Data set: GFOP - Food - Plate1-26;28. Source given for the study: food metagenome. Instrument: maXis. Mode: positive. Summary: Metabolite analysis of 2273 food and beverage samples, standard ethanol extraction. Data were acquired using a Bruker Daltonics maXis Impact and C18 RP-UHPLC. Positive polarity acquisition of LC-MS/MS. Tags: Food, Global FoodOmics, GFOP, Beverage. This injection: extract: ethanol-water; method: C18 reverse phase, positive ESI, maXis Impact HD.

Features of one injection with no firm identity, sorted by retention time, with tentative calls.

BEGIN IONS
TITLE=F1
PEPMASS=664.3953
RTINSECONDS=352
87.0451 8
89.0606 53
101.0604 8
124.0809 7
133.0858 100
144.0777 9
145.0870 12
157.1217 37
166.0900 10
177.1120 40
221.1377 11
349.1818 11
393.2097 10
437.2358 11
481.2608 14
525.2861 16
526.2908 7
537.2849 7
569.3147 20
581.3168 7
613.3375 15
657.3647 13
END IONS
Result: By mass alone: 145.0870 C7H13O3+, 101.0604 C5H9O2+, 89.0606 C4H9O2+, 87.0451 C4H7O2+. Possible markers: 89.0606 (polyethylene glycol unit).

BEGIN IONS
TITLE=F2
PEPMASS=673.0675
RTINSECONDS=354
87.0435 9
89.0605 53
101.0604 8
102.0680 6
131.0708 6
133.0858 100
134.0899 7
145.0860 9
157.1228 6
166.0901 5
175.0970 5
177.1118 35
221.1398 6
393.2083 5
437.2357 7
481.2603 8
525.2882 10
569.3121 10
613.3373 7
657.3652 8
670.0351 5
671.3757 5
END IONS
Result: Ranked ion formulas (unconfirmed): C29H21O19+ (64% of fragment height). The first would be C29H20O19 as [M+H]+. Under C29H21O19+: main product ions: 101.0604 C5H9O2+, 87.0435 C4H7O2+.

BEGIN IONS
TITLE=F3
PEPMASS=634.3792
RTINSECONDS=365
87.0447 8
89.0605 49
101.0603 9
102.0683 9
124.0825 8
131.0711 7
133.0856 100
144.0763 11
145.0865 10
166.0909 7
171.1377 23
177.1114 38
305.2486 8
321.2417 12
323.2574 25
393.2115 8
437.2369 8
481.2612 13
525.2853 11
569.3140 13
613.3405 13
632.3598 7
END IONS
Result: Best ion formula, uncertain: C31H56NO12+.
Annotated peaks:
- m/z 87.0447 C4H7O2+
- m/z 89.0605 C4H9O2+
- m/z 101.0603 C5H9O2+
- m/z 131.0711 C6H11O3+
- m/z 145.0865 C7H13O3+
- m/z 171.1377 C10H19O2+
- m/z 305.2486 C20H33O2+
- m/z 321.2417 C20H33O3+
- m/z 323.2574 C20H35O3+
- m/z 393.2115 C18H33O9+
- m/z 437.2369 C20H37O10+

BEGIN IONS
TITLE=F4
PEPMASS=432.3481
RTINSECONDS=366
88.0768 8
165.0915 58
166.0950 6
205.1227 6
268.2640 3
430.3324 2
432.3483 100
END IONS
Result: Best ion formula, uncertain: C27H46NO3+.
Annotated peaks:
- m/z 88.0768 C4H10NO+
- m/z 165.0915 C10H13O2+
- m/z 205.1227 C13H17O2+
- m/z 268.2640 C17H34NO+
- m/z 432.3483 precursor

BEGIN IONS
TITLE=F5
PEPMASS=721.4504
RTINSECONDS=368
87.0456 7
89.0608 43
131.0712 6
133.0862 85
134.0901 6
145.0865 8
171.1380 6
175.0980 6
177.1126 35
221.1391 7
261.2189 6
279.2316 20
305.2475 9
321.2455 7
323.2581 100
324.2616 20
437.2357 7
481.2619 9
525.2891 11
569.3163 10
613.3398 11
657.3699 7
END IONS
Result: By mass alone: 131.0712 C6H11O3+, 89.0608 C4H9O2+. Possible markers: 89.0608 (polyethylene glycol unit).

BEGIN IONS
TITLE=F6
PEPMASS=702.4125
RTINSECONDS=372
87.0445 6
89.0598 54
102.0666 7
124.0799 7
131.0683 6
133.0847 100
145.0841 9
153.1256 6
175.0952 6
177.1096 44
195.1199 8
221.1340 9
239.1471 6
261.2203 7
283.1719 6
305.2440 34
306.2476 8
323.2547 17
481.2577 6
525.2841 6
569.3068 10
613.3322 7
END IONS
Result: By mass alone: 89.0598 C4H9O2+, 87.0445 C4H7O2+. Possible markers: 89.0598 (polyethylene glycol unit).

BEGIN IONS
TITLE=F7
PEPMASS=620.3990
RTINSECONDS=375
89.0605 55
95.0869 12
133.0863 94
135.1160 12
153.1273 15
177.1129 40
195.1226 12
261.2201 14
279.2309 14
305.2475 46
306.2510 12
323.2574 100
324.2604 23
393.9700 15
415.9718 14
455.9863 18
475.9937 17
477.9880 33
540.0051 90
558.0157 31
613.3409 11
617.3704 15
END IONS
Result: By mass alone: 95.0869 C7H11+, 89.0605 C4H9O2+. Possible markers: 89.0605 (polyethylene glycol unit).

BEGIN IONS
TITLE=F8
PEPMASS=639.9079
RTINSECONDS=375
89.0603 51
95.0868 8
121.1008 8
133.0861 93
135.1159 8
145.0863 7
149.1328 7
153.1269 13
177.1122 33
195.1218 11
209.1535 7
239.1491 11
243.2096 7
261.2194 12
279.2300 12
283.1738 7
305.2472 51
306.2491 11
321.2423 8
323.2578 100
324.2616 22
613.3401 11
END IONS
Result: By mass alone: 149.1328 C11H17+, 121.1008 C9H13+, 95.0868 C7H11+, 89.0603 C4H9O2+. Possible markers: 89.0603 (polyethylene glycol unit).

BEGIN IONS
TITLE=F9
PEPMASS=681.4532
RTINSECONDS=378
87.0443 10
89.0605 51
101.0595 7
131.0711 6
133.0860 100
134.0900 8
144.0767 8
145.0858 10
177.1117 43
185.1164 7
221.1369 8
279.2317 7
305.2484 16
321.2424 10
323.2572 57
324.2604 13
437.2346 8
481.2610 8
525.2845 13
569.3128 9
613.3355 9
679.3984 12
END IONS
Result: By mass alone: 144.0767 C5H10N3O2+, 131.0711 C6H11O3+, 89.0605 C4H9O2+, 87.0443 C4H7O2+. Possible markers: 89.0605 (polyethylene glycol unit).

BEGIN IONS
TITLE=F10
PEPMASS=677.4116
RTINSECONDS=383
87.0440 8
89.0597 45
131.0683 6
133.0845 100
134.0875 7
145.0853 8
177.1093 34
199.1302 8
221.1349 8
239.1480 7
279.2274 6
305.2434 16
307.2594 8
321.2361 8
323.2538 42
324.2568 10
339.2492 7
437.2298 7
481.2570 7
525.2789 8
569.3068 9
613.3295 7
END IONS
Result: By mass alone: 89.0597 C4H9O2+, 87.0440 C4H7O2+. Possible markers: 89.0597 (polyethylene glycol unit).

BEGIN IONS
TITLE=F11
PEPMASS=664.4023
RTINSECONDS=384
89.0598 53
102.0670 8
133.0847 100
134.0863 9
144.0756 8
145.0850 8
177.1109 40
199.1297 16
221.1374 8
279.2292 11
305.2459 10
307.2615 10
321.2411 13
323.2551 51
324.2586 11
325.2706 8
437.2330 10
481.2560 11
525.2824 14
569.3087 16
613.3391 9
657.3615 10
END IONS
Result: By mass alone: 89.0598 C4H9O2+. Possible markers: 89.0598 (polyethylene glycol unit).

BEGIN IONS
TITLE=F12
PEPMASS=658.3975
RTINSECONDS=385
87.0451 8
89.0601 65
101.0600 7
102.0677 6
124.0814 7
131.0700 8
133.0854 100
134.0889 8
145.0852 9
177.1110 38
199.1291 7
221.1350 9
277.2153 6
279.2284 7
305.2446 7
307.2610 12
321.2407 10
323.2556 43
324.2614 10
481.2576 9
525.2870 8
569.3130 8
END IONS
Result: By mass alone: 89.0601 C4H9O2+, 87.0451 C4H7O2+. Possible markers: 89.0601 (polyethylene glycol unit).

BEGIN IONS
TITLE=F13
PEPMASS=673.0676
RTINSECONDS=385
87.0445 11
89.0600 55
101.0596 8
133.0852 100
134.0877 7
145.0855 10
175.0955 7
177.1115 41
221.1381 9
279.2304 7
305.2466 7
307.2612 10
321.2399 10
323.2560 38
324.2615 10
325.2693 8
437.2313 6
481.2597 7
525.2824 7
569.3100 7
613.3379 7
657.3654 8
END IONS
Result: By mass alone: 89.0600 C4H9O2+, 87.0445 C4H7O2+. Possible markers: 89.0600 (polyethylene glycol unit).

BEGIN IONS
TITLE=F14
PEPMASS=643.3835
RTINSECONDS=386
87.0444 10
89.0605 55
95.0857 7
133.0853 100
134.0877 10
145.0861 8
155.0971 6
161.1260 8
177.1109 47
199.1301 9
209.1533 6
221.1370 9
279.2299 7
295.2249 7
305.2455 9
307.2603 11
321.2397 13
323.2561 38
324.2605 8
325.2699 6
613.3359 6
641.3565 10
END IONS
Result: By mass alone: 95.0857 C7H11+, 89.0605 C4H9O2+, 87.0444 C4H7O2+. Possible markers: 89.0605 (polyethylene glycol unit).

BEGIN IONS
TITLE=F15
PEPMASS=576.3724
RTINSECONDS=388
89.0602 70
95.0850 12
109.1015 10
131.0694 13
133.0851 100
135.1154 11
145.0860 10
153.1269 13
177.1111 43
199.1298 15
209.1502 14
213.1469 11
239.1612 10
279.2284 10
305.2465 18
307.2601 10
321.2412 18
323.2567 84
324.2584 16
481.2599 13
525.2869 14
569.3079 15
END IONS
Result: By mass alone: 109.1015 C8H13+, 89.0602 C4H9O2+. Possible markers: 89.0602 (polyethylene glycol unit).

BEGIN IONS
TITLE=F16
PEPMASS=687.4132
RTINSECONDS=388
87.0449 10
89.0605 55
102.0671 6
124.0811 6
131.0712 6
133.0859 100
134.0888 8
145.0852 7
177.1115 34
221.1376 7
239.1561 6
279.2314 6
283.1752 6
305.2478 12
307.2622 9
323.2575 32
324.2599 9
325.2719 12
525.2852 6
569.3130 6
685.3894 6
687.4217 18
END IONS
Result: By mass alone: 131.0712 C6H11O3+, 89.0605 C4H9O2+, 87.0449 C4H7O2+. Possible markers: 89.0605 (polyethylene glycol unit).

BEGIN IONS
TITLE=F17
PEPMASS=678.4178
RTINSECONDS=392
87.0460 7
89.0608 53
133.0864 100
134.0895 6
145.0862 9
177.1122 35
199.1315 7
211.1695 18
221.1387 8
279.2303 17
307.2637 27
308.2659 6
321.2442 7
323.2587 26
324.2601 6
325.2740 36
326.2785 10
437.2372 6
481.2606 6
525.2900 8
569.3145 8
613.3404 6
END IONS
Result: By mass alone: 89.0608 C4H9O2+. Possible markers: 89.0608 (polyethylene glycol unit).

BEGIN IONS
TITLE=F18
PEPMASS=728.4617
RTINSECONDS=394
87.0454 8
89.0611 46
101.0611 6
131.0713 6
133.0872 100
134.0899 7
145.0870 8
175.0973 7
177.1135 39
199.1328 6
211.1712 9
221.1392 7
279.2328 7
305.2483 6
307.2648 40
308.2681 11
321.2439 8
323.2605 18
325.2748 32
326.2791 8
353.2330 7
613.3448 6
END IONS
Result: By mass alone: 145.0870 C7H13O3+, 131.0713 C6H11O3+, 89.0611 C4H9O2+, 87.0454 C4H7O2+. Possible markers: 89.0611 (polyethylene glycol unit).

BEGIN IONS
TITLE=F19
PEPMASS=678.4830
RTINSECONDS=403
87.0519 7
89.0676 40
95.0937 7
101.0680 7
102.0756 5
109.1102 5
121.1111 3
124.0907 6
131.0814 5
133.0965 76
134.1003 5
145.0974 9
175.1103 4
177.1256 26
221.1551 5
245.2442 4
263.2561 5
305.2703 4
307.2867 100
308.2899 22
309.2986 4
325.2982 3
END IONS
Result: By mass alone: 145.0974 C6H13N2O2+, 131.0814 C5H11N2O2+.

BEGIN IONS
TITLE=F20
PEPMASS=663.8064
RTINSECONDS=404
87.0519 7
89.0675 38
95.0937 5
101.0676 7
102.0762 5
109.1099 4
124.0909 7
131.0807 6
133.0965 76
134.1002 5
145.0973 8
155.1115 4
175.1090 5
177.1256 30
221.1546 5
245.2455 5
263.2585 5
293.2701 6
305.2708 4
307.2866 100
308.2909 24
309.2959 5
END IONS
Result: By mass alone: 145.0973 C6H13N2O2+.

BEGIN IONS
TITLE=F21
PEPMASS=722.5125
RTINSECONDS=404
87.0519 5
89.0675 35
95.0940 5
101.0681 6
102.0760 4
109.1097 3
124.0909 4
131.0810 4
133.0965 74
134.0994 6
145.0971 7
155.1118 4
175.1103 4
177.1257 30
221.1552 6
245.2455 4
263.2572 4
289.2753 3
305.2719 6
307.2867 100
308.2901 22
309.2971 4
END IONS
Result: By mass alone: 145.0971 C6H13N2O2+.

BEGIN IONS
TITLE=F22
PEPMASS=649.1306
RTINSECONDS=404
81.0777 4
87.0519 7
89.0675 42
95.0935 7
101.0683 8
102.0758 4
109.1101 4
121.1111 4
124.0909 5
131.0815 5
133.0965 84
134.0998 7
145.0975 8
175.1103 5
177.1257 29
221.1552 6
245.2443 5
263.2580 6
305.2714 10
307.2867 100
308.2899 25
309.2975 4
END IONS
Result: By mass alone: 145.0975 C6H13N2O2+.
